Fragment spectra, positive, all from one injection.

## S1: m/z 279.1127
(104.0497,0.080) "C7H6N+"
(155.0594,0.482) "C10H7N2+"
(178.0734,0.090) "C9H10N2O2+•"
(189.0461,0.072)
(201.0640,0.054)
(234.0751,0.044)
(253.8011,0.045)
(261.1028,0.269) "C17H13N2O+ loss of H2O"
(262.1032,0.049)
(279.1133,1.000) "C17H15N2O2+ (precursor)"
Call: Likely formula C17H14N2O2 ([M+H]+, ion C17H15N2O2+). Observed at 156 s.

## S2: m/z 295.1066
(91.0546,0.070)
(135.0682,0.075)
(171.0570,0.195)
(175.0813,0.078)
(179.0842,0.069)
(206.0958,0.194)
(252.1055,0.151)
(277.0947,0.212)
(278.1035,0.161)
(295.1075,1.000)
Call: Low-mass fragments fit 91.0546 C7H7+. Possible markers: 91.0546 (benzyl or tropylium). Formula: undetermined. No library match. Observed at 147 s.

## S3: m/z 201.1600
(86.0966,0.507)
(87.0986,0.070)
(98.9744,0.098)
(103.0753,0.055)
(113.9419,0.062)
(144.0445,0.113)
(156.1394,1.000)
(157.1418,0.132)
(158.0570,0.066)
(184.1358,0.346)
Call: Tentative composition C10H21N2O2+. Observed at 152 s.

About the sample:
Species: Homo sapiens
Acquired on: maXis
Clinical group: healthy
Method: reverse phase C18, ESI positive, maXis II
Material: feces
Extract: methanol-water (1:1)
Title: twin study
MassIVE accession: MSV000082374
